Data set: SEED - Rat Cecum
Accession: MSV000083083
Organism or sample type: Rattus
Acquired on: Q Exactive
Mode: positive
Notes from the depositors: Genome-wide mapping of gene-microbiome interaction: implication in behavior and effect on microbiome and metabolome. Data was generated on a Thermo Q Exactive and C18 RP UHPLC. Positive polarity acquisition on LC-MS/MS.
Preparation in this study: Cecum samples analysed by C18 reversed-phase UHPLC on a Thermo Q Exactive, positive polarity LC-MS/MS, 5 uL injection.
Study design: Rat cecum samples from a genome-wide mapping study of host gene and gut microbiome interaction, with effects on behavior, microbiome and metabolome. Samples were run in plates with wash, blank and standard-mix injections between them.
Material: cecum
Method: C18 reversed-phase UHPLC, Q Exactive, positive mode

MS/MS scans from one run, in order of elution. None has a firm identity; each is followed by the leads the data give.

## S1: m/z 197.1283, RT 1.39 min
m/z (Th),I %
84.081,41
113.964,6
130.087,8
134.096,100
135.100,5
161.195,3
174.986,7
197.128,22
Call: [M+H]+ of C10H16N2O2, probably alpha-Amino-1H-pyrrole-1-hexanoic acid, NC(CCCCn1cccc1)C(=O)O. Class: Carboxylic acids and derivatives.
Peaks:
- 84.081 C5H10N+
- 130.087 C6H12NO2+ (piece *CCCCC(N)C(=O)O)
- 134.096 C9H12N+ (loss of CH5NO2)
- 197.128 precursor
Possible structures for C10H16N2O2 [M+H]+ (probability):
- 72% alpha-Amino-1H-pyrrole-1-hexanoic acid, NC(CCCCn1cccc1)C(=O)O
- 28% other

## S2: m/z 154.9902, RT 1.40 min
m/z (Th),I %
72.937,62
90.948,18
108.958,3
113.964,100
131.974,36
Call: Likely inorganic or metal-containing ion.

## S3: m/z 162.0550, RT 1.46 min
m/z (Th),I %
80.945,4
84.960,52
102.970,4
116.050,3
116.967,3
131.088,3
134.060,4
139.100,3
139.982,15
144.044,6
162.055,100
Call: Best ion formula, uncertain: C9H8NO2+.

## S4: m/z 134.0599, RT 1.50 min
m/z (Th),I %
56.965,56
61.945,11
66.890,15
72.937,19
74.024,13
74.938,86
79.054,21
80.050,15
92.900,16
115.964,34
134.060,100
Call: Ion formula C8H8NO+; adduct and structure open. This scan alone may not settle the call.

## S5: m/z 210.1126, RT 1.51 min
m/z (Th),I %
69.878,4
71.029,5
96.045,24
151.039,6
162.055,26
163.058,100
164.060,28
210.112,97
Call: Ion formula C11H16NO3+; adduct and structure open. This scan alone may not settle the call.

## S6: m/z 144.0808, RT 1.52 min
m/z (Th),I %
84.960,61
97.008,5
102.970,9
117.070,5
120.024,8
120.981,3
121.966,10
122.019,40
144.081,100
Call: Likely inorganic or metal-containing ion. This scan alone may not settle the call.

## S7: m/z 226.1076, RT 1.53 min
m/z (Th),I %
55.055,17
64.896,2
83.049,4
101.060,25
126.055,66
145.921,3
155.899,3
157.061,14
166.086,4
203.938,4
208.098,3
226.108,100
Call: Best ion formula, uncertain: C11H16NO4+.
Peaks:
- 55.055 C4H7+
- 83.049 C5H7O+
- 101.060 C5H9O2+
- 126.055 C6H8NO2+
- 166.086 C9H12NO2+ (loss of C2H4O2)
- 226.108 precursor
Possible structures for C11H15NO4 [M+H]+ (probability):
- 35% 5-(3-hydroxy-2-methyl-4-oxo-1-pyridinyl)pentanoic acid, Cc1c(O)c(=O)ccn1CCCCC(=O)O
- 65% other

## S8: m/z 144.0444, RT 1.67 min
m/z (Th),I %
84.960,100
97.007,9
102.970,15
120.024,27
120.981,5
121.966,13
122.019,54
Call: Best ion formula, uncertain: C9H6NO+. This ion alone may not settle the call. Some main peaks are unassigned, so the spectrum may be mixed.

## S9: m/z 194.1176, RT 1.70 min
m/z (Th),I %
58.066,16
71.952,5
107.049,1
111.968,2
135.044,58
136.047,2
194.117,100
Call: Tentatively (4-carboxyphenyl)methyl-trimethylazanium, C[N+](C)(C)Cc1ccc(C(=O)O)cc1 (C11H16NO2, [M]+).
Peaks:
- 58.066 C3H8N+
- 135.044 C8H7O2+ (loss of C3H9N)
- 194.117 precursor
Possible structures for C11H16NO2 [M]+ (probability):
- 58% (4-carboxyphenyl)methyl-trimethylazanium, C[N+](C)(C)Cc1ccc(C(=O)O)cc1
- 6% (3-carboxyphenyl)methyl-trimethylazanium, C[N+](C)(C)Cc1cccc(C(=O)O)c1
- 36% other

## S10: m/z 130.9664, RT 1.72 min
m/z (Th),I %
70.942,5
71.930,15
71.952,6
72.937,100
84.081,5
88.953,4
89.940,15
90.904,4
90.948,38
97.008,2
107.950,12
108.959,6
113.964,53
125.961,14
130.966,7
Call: Likely inorganic or metal-containing ion.

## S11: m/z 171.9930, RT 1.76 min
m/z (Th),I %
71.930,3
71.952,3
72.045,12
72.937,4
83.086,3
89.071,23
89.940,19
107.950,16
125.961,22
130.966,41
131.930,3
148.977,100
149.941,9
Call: Likely inorganic or metal-containing ion.

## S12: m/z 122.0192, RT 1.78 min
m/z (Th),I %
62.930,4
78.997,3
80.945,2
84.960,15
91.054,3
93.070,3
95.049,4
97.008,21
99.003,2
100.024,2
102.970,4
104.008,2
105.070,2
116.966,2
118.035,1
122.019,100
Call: Not annotated.

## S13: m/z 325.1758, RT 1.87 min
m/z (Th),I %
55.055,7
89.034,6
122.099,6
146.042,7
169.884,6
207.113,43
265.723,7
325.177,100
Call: Ion C16H25N2O5+, likely [M+H]+ of C16H24N2O5; structure open. This scan alone may not settle the call.
Peaks:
- 55.055 C4H7+
- 89.034 C2H5N2O2+
- 207.113 C11H15N2O2+
- 325.177 precursor
Possible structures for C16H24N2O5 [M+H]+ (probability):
- 5% CC(C)(O)CCc1nc(NC(=O)OC(C)(C)C)ccc1C(=O)O
- 3% CC(C)(C)OC(=O)NC(CO)CNC(=O)OCc1ccccc1
- 3% Z-DAP(BOC)-OL, CC(C)(C)OC(=O)NCC(CO)NC(=O)OCc1ccccc1
- 89% other

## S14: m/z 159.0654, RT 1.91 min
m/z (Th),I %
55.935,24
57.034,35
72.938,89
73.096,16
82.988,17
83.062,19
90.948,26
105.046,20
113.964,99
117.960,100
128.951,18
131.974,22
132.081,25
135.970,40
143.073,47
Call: Best ion formula, uncertain: C7H11O4+. This scan alone may not settle the call. Some main peaks are unassigned, so the spectrum may be mixed.

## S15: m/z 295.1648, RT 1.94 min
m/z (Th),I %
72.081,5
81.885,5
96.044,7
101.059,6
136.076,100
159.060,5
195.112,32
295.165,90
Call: Likely H-Tyr-Leu-OH, CC(C)CC(NC(=O)C(N)Cc1ccc(O)cc1)C(=O)O or a close isomer (C15H22N2O4, [M+H]+). Class: Carboxylic acids and derivatives.
Peaks:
- 72.081 C4H10N+
- 96.044 C5H6NO+
- 101.059 C5H9O2+
- 136.076 C8H10NO+
- 195.112 C10H15N2O2+
- 295.165 precursor
Possible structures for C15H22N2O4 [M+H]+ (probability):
- 15% H-Tyr-Ile-OH, CCC(C)C(NC(=O)C(N)Cc1ccc(O)cc1)C(=O)O
- 9% H-Tyr-Leu-OH, CC(C)CC(NC(=O)C(N)Cc1ccc(O)cc1)C(=O)O
- 76% other

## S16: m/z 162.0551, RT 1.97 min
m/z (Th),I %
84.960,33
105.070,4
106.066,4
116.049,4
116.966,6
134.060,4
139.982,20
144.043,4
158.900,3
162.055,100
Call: Best ion formula, uncertain: C9H8NO2+.

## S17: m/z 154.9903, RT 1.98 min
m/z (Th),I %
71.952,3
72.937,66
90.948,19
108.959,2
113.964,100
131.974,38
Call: Likely inorganic or metal-containing ion.

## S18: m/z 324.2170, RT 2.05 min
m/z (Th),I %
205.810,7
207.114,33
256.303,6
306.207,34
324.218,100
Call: Ion formula C18H30NO4+; adduct and structure open.

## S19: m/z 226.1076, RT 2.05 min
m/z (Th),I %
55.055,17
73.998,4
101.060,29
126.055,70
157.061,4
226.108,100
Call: Best ion formula, uncertain: C11H16NO4+.
Peaks:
- 55.055 C4H7+
- 101.060 C5H9O2+
- 126.055 C6H8NO2+
- 226.108 precursor
Possible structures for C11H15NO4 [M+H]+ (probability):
- 35% 5-(3-hydroxy-2-methyl-4-oxo-1-pyridinyl)pentanoic acid, Cc1c(O)c(=O)ccn1CCCCC(=O)O
- 65% other
